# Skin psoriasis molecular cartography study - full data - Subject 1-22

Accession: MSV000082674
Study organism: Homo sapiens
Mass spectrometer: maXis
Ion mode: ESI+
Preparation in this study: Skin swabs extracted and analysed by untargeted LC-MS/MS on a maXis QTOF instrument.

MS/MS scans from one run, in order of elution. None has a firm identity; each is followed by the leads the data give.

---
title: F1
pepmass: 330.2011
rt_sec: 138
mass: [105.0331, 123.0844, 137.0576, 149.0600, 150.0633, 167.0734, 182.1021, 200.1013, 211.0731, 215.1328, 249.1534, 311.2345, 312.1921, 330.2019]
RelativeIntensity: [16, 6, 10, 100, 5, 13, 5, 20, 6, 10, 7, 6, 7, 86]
assignment: ["C7H5O+", null, "C6H10NaO2+", "C9H9O2+", null, null, null, null, null, null, null, null, "C18H27NNaO2+ loss of H2O", "C18H29NNaO3+ (precursor)"]
Interpretation: Tentative composition C18H29NNaO3+. This scan alone may not settle the call.

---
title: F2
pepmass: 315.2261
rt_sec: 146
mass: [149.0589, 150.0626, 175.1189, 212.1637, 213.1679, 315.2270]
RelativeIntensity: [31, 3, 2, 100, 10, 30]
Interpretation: Formula candidates: C16H31N2O4+ (score 0.18, explains 65%).

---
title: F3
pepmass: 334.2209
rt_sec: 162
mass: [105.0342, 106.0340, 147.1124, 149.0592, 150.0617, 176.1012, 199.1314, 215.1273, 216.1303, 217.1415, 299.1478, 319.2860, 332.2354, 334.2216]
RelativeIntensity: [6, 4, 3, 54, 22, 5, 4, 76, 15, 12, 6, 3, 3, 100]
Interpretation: Formula candidates: C16H32NO6+ (score 0.42, explains 45%).

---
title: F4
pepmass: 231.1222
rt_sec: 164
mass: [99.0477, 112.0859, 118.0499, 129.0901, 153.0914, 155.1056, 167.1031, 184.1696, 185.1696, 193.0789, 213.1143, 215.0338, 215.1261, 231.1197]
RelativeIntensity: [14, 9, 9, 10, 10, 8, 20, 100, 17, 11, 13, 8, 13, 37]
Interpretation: Tentative composition C11H19O5+. This scan alone may not settle the call.

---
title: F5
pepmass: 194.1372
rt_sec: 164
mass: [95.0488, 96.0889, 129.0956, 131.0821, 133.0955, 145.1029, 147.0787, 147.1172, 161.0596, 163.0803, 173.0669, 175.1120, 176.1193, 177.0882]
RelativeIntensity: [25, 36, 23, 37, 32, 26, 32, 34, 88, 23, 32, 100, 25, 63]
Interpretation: Fragments with one fitting formula: 133.0955 C5H13N2O2+.

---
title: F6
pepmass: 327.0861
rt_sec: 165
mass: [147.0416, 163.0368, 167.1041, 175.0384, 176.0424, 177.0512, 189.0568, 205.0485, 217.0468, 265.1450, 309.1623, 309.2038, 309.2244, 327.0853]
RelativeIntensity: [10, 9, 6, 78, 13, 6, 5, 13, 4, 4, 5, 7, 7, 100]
assignment: [null, "C9H7O3+", null, "C10H7O3+", null, null, null, "C11H9O4+", "C12H9O4+", null, null, null, null, "C18H15O6+ (precursor)"]
Interpretation: Composition C18H15O6+; not identified further. This scan alone may not settle the call.

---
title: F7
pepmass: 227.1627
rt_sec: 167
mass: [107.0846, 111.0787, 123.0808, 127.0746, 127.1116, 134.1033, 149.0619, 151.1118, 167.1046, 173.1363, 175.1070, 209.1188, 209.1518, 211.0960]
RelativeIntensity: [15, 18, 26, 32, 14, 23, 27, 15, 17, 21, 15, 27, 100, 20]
assignment: ["C8H11+", "C7H11O+", "C8H11O+", "C7H11O2+", "C8H15O+", null, null, "C10H15O+ loss of C3H8O2", "C10H15O2+ loss of C3H8O", null, null, null, "C13H21O2+ loss of H2O", null]
Interpretation: Tentative composition C13H23O3+.

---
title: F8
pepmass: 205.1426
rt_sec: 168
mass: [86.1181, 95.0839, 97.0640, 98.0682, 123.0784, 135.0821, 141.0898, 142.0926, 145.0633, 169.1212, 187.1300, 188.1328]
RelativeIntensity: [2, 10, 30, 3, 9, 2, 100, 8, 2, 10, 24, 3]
assignment: [null, "C7H11+", "C6H9O+", null, null, null, "C8H13O2+ loss of C2H8O2", null, null, "C10H17O2+ loss of 2 H2O", null, null]
Interpretation: Ion C10H21O4+, likely [M+H]+ of C10H20O4; structure open. This scan alone may not settle the call.

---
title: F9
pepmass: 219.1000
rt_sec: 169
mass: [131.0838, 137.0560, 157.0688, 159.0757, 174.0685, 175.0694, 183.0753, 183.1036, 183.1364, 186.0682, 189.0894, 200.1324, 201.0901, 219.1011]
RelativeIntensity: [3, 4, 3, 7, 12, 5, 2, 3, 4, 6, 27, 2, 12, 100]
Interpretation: Tentative composition C13H15O3+.

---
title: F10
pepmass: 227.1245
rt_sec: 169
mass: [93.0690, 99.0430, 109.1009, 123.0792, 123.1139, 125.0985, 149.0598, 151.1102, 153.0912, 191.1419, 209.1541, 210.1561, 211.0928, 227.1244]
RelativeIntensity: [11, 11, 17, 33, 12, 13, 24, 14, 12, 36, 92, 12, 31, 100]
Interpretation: Not annotated.

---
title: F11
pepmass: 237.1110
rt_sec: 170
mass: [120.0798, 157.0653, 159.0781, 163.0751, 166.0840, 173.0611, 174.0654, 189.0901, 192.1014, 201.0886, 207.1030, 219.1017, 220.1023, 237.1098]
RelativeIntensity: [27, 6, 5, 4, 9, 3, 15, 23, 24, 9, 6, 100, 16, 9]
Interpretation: Formula candidates: C13H17O4+ (score 0.94, explains 42%). Top candidate: [M+H]+ of C13H16O4. If C13H17O4+: fragment formulas: 219.1017 C13H15O3+, 201.0886 C13H13O2+, 189.0901 C12H13O2+.

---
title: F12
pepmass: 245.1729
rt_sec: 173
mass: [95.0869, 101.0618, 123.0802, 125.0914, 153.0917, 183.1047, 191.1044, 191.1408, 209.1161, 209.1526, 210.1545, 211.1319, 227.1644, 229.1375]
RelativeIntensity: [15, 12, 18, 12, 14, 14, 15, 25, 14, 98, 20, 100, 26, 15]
assignment: [null, null, "C8H11O+", null, null, null, null, "C13H19O+ loss of 3 H2O", null, "C13H21O2+ loss of 2 H2O", null, "C12H19O3+ loss of CH6O", "C13H23O3+ loss of H2O", null]
Interpretation: Ion C13H25O4+, likely [M+H]+ of C13H24O4; structure open. This scan alone may not settle the call.
Candidates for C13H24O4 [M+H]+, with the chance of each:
Brassylic acid, O=C(O)CCCCCCCCCCCC(=O)O, p=0.41
7-Megastigmene-3,5,6,9-tetraol, CC(O)C=CC1(O)C(C)(C)CC(O)CC1(C)O, p=0.03
none of these, p=0.56

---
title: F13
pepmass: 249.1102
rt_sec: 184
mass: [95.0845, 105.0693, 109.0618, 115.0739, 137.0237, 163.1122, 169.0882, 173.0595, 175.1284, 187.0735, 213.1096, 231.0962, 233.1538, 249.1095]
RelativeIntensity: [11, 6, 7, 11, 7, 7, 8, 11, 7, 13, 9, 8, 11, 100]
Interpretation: Tentative composition C14H17O4+. This scan alone may not settle the call.

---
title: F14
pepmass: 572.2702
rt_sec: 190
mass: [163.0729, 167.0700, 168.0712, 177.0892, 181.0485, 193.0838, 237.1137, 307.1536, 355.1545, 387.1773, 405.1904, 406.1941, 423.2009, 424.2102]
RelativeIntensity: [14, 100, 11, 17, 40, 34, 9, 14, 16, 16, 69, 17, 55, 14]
assignment: [null, "C9H11O3+", null, "C11H13O2+", "C9H9O4+", "C11H13O3+", null, "C17H23O5+", null, null, "C22H29O7+", null, "C22H31O8+", "C25H30NO5+"]
Interpretation: [M+NH4]+ of C27H38O12; a weak lead is Ssioriside, COc1cc(CC(CO)C(COC2OCC(O)C(O)C2O)Cc2cc(OC)c(O)c(OC)c2)cc(OC)c1O or something close to it. Likely class: Lignan glycosides.
Candidates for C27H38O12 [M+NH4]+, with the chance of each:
Ssioriside, COc1cc(CC(CO)C(COC2OCC(O)C(O)C2O)Cc2cc(OC)c(O)c(OC)c2)cc(OC)c1O, p=0.55
none of these, p=0.45

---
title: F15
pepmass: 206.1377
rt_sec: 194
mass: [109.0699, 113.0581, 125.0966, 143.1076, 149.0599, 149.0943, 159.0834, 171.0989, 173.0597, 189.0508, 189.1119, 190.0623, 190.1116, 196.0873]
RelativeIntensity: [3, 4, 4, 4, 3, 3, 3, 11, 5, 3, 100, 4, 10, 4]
assignment: [null, "C6H9O2+ loss of C3H11NO2", "C8H13O+ loss of CH7NO3", null, null, null, null, null, null, null, "C9H17O4+ loss of NH3", null, null, null]
Interpretation: Tentatively Azelaic acid, O=C(O)CCCCCCCC(=O)O (C9H16O4, [M+NH4]+). This scan alone may not settle the call.
Candidates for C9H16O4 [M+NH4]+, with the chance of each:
Azelaic acid, O=C(O)CCCCCCCC(=O)O, p=0.59
Nonate, CCCCCC(CC(=O)O)C(=O)O, p=0.03
none of these, p=0.38

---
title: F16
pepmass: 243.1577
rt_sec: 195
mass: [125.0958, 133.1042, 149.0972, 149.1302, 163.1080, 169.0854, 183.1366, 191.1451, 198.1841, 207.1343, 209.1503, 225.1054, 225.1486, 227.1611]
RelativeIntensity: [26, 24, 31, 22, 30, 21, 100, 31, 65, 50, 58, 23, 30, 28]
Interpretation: Tentative composition C13H23O4+. Much of the strong signal is not assigned to this ion.

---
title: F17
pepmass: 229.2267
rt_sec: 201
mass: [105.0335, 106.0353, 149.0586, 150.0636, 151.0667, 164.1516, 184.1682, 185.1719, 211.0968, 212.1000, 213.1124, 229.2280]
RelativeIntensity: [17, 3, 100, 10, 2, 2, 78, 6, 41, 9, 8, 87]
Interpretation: Composition C13H29N2O+; not identified further.

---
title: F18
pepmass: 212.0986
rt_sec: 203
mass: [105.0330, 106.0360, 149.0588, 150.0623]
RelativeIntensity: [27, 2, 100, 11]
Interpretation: Likely 2-(2-Hydroxyethoxy)ethyl benzoate, O=C(OCCOCCO)c1ccccc1 (C11H14O4, [M+H]+). Likely class: Benzene and substituted derivatives. What was isolated is the M+1 isotope of that ion.

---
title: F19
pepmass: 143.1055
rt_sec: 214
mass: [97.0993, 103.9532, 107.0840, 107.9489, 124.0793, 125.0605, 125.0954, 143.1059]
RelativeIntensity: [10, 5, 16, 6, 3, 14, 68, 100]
assignment: [null, null, "C8H11+ loss of 2 H2O", null, null, null, "C8H13O+ loss of H2O", "C8H15O2+ (precursor)"]
Interpretation: Ion C8H15O2+, likely [M+H]+ of C8H14O2; structure open. This scan alone may not settle the call.
Candidates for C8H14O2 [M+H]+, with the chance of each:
gamma-Octanolactone, CCCCC1CCC(=O)O1, p=0.15
CCCC1CCCC(=O)O1, p=0.06
none of these, p=0.79

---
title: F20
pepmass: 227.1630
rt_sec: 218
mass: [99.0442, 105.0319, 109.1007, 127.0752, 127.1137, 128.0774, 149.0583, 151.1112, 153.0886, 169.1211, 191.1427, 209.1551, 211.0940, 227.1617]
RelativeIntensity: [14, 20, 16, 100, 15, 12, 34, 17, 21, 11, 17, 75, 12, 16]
assignment: ["C5H7O2+", "C7H5O+", "C8H13+", "C7H11O2+", null, null, null, "C10H15O+ loss of C3H8O2", null, "C10H17O2+ loss of C3H6O", "C13H19O+ loss of 2 H2O", null, null, "C13H23O3+ (precursor)"]
Interpretation: Ion C13H23O3+, likely [M+H]+ of C13H22O3; structure open.

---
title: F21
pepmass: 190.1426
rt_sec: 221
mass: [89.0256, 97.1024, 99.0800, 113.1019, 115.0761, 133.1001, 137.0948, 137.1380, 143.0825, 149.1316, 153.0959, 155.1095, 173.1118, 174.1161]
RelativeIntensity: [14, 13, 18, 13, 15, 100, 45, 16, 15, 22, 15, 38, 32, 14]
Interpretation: Tentative composition C9H20NO3+. Much of the strong signal is not assigned to this ion.

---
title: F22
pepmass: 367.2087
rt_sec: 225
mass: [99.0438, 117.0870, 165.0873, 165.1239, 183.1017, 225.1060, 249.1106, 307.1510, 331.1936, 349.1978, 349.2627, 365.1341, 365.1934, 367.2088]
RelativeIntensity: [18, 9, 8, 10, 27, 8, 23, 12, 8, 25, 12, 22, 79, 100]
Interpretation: Tentative composition C20H31O6+. This scan alone may not settle the call.

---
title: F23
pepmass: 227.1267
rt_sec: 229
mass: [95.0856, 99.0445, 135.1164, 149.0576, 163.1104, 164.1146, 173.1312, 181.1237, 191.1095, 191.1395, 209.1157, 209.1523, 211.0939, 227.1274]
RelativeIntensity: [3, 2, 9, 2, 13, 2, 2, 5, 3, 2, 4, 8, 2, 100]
assignment: ["C7H11+", "C5H7O2+", "C10H15+ loss of C2H4O4", "C9H9O2+ loss of C3H10O2", "C11H15O+ loss of CH2O2 + H2O", null, null, null, null, null, "C12H17O3+ loss of H2O", null, "C11H15O4+ loss of CH4", "C12H19O4+ (precursor)"]
Interpretation: Ion C12H19O4+, likely [M+H]+ of C12H18O4; structure open.

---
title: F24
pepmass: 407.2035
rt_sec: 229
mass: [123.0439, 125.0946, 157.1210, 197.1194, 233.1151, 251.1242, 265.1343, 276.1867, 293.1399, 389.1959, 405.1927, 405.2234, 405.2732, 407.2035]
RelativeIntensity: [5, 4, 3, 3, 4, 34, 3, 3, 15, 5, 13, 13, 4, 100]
assignment: ["C7H7O2+", "C8H13O+", "C9H17O2+", null, null, "C12H20NaO4+", null, null, null, null, null, null, null, "C20H32NaO7+ (precursor)"]
Interpretation: Tentative composition C20H32NaO7+. This spectrum alone may not be enough to confirm it.

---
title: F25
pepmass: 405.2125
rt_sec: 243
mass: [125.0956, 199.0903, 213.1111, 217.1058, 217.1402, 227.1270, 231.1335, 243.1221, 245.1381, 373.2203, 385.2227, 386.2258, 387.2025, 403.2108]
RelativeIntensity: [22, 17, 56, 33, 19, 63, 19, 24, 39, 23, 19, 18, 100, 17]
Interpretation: Composition C19H33O9+; not identified further. This scan alone may not settle the call.

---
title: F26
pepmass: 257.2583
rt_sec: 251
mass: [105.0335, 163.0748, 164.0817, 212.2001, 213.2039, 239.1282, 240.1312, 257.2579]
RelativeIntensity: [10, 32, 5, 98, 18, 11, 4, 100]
assignment: [null, null, null, "C13H26NO+ loss of C2H7N", null, null, null, "C15H33N2O+ (precursor)"]
Interpretation: Likely N-[3-(dimethylamino)propyl]decanamide, CCCCCCCCCC(=O)NCCCN(C)C (C15H32N2O, [M+H]+). Likely class: Fatty Acyls. This scan alone may not settle the call.
Candidates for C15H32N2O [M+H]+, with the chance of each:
N-[3-(dimethylamino)propyl]decanamide, CCCCCCCCCC(=O)NCCCN(C)C, p=0.74
none of these, p=0.26

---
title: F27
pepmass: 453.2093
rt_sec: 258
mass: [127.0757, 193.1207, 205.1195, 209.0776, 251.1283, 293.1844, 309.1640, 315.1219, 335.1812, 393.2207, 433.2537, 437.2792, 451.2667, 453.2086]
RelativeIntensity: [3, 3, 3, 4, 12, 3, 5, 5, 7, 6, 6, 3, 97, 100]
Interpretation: Tentative composition C21H34NaO9+. This ion alone may not settle the call.

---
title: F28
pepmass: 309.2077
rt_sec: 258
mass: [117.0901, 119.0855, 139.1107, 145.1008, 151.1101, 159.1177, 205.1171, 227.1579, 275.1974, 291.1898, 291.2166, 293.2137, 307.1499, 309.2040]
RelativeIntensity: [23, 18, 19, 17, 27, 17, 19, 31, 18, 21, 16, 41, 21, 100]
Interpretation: Tentative composition C18H29O4+. This scan alone may not settle the call.

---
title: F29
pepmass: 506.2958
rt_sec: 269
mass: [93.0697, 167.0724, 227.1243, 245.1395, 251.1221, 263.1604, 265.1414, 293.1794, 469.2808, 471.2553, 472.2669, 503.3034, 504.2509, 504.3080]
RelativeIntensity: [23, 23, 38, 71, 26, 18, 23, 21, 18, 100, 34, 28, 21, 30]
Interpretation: Tentative composition C24H44NO10+. This scan alone may not settle the call.
